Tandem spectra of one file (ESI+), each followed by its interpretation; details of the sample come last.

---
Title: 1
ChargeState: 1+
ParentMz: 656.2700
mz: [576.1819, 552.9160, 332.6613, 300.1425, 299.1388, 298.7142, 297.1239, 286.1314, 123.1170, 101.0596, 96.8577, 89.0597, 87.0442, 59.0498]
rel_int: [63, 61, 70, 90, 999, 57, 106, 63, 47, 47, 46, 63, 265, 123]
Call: Fragments with one fitting formula: 89.0597 C4H9O2+, 87.0442 C4H7O2+, 59.0498 C3H7O+. RT 357 s.

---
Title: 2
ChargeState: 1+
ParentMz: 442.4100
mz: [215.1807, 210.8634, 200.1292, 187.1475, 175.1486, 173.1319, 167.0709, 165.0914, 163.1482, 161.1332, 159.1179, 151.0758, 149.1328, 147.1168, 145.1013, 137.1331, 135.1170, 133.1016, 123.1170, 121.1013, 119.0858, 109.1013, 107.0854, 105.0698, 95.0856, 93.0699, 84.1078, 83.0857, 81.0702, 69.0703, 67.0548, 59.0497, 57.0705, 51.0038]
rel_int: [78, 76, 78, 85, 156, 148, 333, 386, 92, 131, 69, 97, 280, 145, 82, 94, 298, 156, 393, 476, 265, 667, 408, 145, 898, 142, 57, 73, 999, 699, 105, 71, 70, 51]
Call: Fragments with one fitting formula: 173.1319 C13H17+, 163.1482 C12H19+, 161.1332 C12H17+, 159.1179 C12H15+, 149.1328 C11H17+, 147.1168 C11H15+, 145.1013 C11H13+, 137.1331 C10H17+, 135.1170 C10H15+, 133.1016 C10H13+, 123.1170 C9H15+, 121.1013 C9H13+, 119.0858 C9H11+, 109.1013 C8H13+, 107.0854 C8H11+, 105.0698 C8H9+, 95.0856 C7H11+, 93.0699 C7H9+, 83.0857 C6H11+, 81.0702 C6H9+, 69.0703 C5H9+, 67.0548 C5H7+, 59.0497 C3H7O+, 57.0705 C4H9+. RT 360 s.

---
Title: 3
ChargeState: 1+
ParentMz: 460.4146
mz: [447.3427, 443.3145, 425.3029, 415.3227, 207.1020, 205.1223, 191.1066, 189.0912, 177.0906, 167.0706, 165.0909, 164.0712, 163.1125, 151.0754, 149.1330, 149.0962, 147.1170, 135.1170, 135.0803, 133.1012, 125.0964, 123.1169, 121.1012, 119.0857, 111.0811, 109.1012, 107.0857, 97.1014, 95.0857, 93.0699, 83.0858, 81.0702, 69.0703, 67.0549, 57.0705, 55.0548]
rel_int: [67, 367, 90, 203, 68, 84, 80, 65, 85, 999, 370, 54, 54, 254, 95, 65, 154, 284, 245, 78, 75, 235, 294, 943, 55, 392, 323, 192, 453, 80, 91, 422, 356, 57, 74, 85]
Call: Likely formula C30H50O2 ([M+NH4]+, ion C30H54NO2+). (p = 0.92). RT 361 s.
Peak formulas, by exact mass: 55.0548: C4H7+ | 57.0705: C4H9+ | 67.0549: C5H7+ | 69.0703: C5H9+ | 81.0702: C6H9+ | 83.0858: C6H11+ | 93.0699: C7H9+ | 95.0857: C7H11+ | 97.1014: C7H13+ | 107.0857: C8H11+ | 109.1012: C8H13+ | 111.0811: C7H11O+ | 119.0857: C9H11+ | 121.1012: C9H13+ | 123.1169: C9H15+ | 125.0964: C8H13O+ | 133.1012: C10H13+ | 135.0803: C9H11O+ | 135.1170: C10H15+ | 147.1170: C11H15+ | 149.0962: C10H13O+ | 149.1330: C11H17+ | 151.0754: C9H11O2+ | 163.1125: C11H15O+ | 164.0712: C9H10NO2+ | 165.0909: C10H13O2+ | 177.0906: C11H13O2+ | 189.0912: C12H13O2+ | 191.1066: C12H15O2+ | 205.1223: C13H17O2+

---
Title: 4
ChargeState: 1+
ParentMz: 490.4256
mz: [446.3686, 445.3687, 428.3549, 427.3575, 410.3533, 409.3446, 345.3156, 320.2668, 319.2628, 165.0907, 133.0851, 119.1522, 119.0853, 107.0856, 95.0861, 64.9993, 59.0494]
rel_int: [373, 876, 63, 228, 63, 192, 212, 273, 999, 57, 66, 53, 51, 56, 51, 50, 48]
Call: Likely formula C31H52O3 ([M+NH4]+, ion C31H56NO3+). (p = 0.75). RT 366 s.
Peak formulas, by exact mass: 59.0494: C3H7O+ | 95.0861: C7H11+ | 107.0856: C8H11+ | 119.0853: C9H11+ | 165.0907: C10H13O2+ | 319.2628: C21H35O2+ (loss of C10H21NO) | 345.3156: C24H41O+ (loss of C7H15NO2) | 409.3446: C29H45O+ (loss of C2H11NO2) | 427.3575: C29H47O2+ (loss of C2H9NO) | 428.3549: C28H46NO2+ (loss of C3H10O) | 445.3687: C29H49O3+ (loss of C2H7N)

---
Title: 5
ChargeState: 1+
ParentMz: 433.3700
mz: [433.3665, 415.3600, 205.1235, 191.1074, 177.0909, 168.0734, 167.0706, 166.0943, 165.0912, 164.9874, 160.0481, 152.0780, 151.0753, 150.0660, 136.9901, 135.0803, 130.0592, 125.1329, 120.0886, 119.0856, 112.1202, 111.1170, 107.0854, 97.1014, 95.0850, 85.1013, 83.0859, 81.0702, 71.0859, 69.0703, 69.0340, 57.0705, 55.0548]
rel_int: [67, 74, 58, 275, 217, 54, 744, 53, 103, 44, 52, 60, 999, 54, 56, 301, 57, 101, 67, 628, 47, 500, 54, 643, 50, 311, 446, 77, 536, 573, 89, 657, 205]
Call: Best ion formula, uncertain: C28H49O3+. This scan alone may not settle the call. (p = 0.55). RT 397 s.
Peak formulas, by exact mass: 55.0548: C4H7+ | 57.0705: C4H9+ | 69.0340: C4H5O+ | 69.0703: C5H9+ | 71.0859: C5H11+ | 81.0702: C6H9+ | 83.0859: C6H11+ | 85.1013: C6H13+ | 95.0850: C7H11+ | 97.1014: C7H13+ | 107.0854: C8H11+ | 111.1170: C8H15+ | 119.0856: C9H11+ | 125.1329: C9H17+ | 135.0803: C9H11O+ | 151.0753: C9H11O2+ | 165.0912: C10H13O2+ | 167.0706: C9H11O3+ | 177.0909: C11H13O2+ | 191.1074: C12H15O2+ | 205.1235: C13H17O2+ | 415.3600: C28H47O2+ (loss of H2O) | 433.3665: precursor
Chance of each structure for C28H48O3 [M+H]+: Cc1c(C)c2c(c(O)c1O)CCC(C)(CCCC(C)CCCC(C)CCCC(C)C)O2 13% | CC1=C(C)C2(O)OC(C)(CCCC(C)CCCC(C)CCCC(C)C)CCC2=CC1=O 6% | Cc1cc(O)c(CO)c2c1OC(C)(CCCC(C)CCCC(C)CCCC(C)C)CC2 5% | something else 76%

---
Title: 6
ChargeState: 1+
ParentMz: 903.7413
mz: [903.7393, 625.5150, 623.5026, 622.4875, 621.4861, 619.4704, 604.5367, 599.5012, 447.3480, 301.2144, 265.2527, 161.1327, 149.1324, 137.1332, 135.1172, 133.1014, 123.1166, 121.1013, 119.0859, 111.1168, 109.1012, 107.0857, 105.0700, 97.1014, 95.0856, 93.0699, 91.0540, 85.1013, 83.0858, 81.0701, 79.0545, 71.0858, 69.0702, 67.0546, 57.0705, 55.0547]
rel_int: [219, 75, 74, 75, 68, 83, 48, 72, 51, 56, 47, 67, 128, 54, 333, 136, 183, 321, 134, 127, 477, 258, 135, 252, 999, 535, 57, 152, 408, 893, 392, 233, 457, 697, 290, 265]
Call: Likely formula C57H100O6 ([M+Na]+, ion C57H100NaO6+). (p = 0.89). RT 421 s.
Peak formulas, by exact mass: 55.0547: C4H7+ | 57.0705: C4H9+ | 67.0546: C5H7+ | 69.0702: C5H9+ | 71.0858: C5H11+ | 79.0545: C6H7+ | 81.0701: C6H9+ | 83.0858: C6H11+ | 85.1013: C6H13+ | 91.0540: C7H7+ | 93.0699: C7H9+ | 95.0856: C7H11+ | 97.1014: C7H13+ | 105.0700: C8H9+ | 107.0857: C8H11+ | 109.1012: C8H13+ | 111.1168: C8H15+ | 119.0859: C9H11+ | 121.1013: C9H13+ | 123.1166: C9H15+ | 133.1014: C10H13+ | 135.1172: C10H15+ | 137.1332: C10H17+ | 149.1324: C11H17+ | 161.1327: C12H17+ | 265.2527: C18H33O+ | 301.2144: C18H30NaO2+ | 447.3480: C28H47O4+ | 619.4704: C39H64NaO4+ | 625.5150: C39H70NaO4+ | 903.7393: precursor

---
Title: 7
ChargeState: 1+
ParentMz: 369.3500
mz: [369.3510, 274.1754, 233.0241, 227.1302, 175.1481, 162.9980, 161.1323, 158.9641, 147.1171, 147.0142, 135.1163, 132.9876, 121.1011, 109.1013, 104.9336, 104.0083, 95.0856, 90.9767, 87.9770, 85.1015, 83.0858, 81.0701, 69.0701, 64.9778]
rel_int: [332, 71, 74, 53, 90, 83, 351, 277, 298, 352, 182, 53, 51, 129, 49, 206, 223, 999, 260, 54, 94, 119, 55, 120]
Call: Best ion formula, uncertain: C27H45+. May be an in-source fragment. Some main peaks are unassigned, so the spectrum may be mixed. RT 425 s.

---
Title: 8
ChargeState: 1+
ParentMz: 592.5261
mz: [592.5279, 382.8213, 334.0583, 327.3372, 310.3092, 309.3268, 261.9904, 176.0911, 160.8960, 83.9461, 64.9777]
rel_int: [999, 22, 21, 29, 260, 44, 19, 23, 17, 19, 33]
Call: Probably Cer 35:0;O3, C35H71NO4, as [M+Na]+. This ion alone may not settle the call. (p = 0.89). RT 427 s.
Peak formulas, by exact mass: 176.0911: C7H14NO4+ | 310.3092: C20H40NO+ | 592.5279: precursor

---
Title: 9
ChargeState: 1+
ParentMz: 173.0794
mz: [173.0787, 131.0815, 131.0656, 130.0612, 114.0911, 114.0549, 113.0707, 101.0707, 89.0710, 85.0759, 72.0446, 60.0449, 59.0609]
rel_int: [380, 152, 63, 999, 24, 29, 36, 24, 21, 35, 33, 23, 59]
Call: Fragments with one fitting formula: 131.0815 C5H11N2O2+. RT 437 s.

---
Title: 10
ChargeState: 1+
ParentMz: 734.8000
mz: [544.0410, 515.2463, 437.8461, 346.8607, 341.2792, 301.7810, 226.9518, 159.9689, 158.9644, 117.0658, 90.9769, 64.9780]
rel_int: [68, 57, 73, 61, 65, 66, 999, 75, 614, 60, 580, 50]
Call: Probably not a sample metabolite as such: salt cluster ion, C8H4O10Cl2F12Na6K+. (p = 0.60). RT 447 s.

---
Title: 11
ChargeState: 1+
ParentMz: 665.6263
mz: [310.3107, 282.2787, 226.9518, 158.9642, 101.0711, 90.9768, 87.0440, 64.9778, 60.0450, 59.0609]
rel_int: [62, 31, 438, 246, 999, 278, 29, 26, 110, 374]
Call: Fragments with one fitting formula: 101.0711 C4H9N2O+, 60.0450 C2H6NO+, 59.0609 C2H7N2+. RT 453 s.

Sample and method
Species: Rattus norvegicus
MS platform: Q Exactive
Material: feces
Title: ONR RatStudy
Tags: Sleep Deprivation
Repository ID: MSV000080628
